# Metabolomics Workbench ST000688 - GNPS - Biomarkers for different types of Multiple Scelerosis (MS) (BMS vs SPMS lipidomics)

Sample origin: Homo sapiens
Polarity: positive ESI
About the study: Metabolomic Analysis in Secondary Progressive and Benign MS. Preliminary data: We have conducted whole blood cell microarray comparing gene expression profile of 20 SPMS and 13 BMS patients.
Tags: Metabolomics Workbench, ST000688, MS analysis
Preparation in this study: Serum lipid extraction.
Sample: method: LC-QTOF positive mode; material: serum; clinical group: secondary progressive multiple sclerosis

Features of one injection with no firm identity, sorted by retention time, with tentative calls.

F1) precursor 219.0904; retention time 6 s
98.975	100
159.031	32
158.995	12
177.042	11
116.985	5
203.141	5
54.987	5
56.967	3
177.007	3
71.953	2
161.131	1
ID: Reads as metal adduct ion. Confidence 0.71.

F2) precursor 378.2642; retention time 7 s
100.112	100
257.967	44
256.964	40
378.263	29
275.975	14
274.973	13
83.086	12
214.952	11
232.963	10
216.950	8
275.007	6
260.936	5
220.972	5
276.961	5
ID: Ion C22H36NO4+, likely [M+H]+ of C22H35NO4; structure open.

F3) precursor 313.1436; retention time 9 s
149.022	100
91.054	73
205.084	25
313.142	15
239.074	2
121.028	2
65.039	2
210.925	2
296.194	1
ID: [M+H]+ of C19H20O4; probably Benzyl butyl phthalate, CCCCOC(=O)c1ccccc1C(=O)OCc1ccccc1 or a near isomer. Confidence 0.81.
Fragment ions: 313.142 = precursor; 205.084 = C12H13O3+ (loss of C7H8O); 149.022 = C8H5O3+ (loss of C11H16O); 91.054 = C7H7+
Chance of each structure for C19H20O4 [M+H]+: 0.45 Benzyl butyl phthalate, CCCCOC(=O)c1ccccc1C(=O)OCc1ccccc1; 0.55 other

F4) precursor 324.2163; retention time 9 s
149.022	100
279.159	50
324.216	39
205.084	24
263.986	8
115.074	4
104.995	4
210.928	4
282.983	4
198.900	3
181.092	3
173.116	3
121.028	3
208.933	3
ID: Tentative composition C18H30NO4+. The call may need more than this one scan. Confidence 0.56.
Fragment ions: 324.216 = precursor; 279.159 = C16H23O4+ (loss of C2H7N); 149.022 = C8H5O3+ (loss of C10H25NO)
Chance of each structure for C18H26O4 [M+NH4]+: 0.21 Dipentyl phthalate, CCCCCOC(=O)c1ccccc1C(=O)OCCCCC; 0.79 other

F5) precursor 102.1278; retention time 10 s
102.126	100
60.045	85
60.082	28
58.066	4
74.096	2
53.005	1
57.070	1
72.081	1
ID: Ion C6H16N+, likely [M+H]+ of C6H15N; structure open.

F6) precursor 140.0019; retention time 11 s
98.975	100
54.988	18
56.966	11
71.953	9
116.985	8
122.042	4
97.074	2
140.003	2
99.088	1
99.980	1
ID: Reads as inorganic or metal-containing ion. Confidence 0.80.

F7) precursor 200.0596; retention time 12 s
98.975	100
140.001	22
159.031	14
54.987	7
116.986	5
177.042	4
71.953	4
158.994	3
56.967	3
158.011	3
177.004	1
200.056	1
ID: Reads as calcium adduct ion (CaC7H14NO3+). Confidence 0.58.

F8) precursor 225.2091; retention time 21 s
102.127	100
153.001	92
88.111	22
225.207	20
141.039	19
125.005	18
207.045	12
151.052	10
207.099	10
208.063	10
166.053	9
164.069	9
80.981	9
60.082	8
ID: Tentative composition C12H25N4+. The call may need more than this one scan.

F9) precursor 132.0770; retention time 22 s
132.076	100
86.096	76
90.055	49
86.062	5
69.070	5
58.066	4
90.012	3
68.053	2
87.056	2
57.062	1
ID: The ion is C4H10N3O2+.

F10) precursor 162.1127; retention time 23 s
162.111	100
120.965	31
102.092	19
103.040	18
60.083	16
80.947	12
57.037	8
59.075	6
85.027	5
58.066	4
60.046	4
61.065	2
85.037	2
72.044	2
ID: The ion is C7H16NO3+.

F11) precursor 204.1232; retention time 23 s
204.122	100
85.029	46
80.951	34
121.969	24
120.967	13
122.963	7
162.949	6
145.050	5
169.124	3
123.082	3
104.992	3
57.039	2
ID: [M]+ of C9H18NO4; a weak lead is Acetylcarnitine, CC(=O)OC(CC(=O)O)C[N+](C)(C)C or something close to it.

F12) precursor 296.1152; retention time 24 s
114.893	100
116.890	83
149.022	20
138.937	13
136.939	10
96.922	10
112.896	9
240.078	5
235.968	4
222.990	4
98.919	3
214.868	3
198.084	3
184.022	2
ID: Tentative composition C14H18NO6+. This scan alone may not settle the call. Much of the strong signal is not assigned to this ion.

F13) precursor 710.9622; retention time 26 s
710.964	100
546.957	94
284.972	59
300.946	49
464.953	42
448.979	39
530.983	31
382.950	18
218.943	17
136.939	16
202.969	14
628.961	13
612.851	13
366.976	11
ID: Reads as salt cluster ion (C14H24O18PNa7K+). This scan alone may not settle the call. Confidence 0.90.

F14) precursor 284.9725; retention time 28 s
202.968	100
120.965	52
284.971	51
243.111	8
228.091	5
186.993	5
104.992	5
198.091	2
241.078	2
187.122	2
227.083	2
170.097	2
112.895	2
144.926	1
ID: Reads as salt cluster ion (C6H9O6Na3K+). Confidence 0.97.

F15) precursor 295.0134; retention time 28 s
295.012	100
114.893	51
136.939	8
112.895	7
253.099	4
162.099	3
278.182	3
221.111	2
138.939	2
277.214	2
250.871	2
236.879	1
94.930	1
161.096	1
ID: Reads as inorganic or metal-containing ion. Confidence 0.80.

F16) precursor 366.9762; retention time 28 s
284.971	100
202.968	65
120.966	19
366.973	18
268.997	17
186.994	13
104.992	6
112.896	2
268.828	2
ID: Reads as inorganic or metal-containing ion. Confidence 0.80.

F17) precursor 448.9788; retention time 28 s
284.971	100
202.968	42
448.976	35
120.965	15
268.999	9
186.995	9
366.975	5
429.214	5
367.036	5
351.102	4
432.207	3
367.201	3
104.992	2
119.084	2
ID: Reads as inorganic or metal-containing ion. Confidence 0.80.

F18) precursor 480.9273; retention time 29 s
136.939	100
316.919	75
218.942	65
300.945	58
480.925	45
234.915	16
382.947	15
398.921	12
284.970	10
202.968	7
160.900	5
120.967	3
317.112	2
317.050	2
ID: Reads as inorganic or metal-containing ion. Confidence 0.80.

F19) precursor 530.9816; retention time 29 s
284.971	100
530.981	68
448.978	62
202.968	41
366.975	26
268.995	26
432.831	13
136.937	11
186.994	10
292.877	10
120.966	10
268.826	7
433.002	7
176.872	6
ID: Reads as inorganic or metal-containing ion. Confidence 0.80.

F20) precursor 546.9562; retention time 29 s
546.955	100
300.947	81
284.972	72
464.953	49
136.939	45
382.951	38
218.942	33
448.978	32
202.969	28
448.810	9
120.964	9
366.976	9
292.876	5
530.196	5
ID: Reads as inorganic or metal-containing ion. Confidence 0.80.

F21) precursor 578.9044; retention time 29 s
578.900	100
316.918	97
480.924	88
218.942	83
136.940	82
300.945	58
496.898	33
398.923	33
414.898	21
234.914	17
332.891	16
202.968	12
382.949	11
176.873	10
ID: Reads as inorganic or metal-containing ion. Confidence 0.80.

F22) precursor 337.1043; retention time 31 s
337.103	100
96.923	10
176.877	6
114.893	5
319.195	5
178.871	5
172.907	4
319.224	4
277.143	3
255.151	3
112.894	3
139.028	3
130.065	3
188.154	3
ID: Tentative composition C18H18NaO5+. This ion alone may not settle the call.

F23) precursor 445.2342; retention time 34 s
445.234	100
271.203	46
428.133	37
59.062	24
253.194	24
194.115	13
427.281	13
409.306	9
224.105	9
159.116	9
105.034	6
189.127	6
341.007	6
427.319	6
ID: Tentative composition C24H33N2O6+. This ion alone may not settle the call. Confidence 0.59.
Fragment ions: 445.234 = precursor; 271.203 = C19H27O+ (loss of C5H6N2O5); 253.194 = C19H25+ (loss of C5H8N2O6); 224.105 = C15H14NO+; 189.127 = C13H17O+; 159.116 = C12H15+; 105.034 = C7H5O+

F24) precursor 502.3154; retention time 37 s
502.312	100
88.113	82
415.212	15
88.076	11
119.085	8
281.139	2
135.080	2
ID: Formula candidates: C29H44NO6+ (100% of fragment height). If C29H44NO6+: main product ions: 415.212 C24H31O6+, 119.085 C9H11+.

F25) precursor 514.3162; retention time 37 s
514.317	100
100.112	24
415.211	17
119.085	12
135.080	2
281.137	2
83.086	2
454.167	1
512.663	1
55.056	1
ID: Formula candidates: C30H44NO6+ (85% of fragment height). Low-mass fragments fit 119.085 C9H11+, 100.112 C6H14N+, 83.086 C6H11+.

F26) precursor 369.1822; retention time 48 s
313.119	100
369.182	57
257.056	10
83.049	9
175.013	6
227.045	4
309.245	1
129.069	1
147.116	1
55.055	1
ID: Tentative composition C21H25N2O4+. Confidence 0.73.
Fragment ions: 369.182 = precursor; 313.119 = C17H17N2O4+ (loss of C4H8); 257.056 = C13H9N2O4+ (loss of C8H16); 227.045 = C12H7N2O3+ (loss of C9H18O); 83.049 = C5H7O+

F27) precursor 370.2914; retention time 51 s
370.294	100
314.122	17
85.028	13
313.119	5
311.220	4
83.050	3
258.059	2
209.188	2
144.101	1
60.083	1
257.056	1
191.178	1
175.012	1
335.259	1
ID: The ion is C21H40NO4+.

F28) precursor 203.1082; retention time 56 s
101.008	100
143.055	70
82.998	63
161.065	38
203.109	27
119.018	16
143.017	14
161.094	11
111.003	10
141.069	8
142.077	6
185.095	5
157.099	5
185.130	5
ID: Tentative composition C13H15O2+. This scan alone may not settle the call. Much of the strong signal is not assigned to this ion.

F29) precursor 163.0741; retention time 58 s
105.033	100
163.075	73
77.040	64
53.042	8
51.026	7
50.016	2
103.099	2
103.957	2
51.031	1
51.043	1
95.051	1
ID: Tentative composition C10H11O2+. May be an in-source fragment. Confidence 0.76.
Fragment ions: 163.075 = precursor; 105.033 = C7H5O+ (loss of C3H6O)
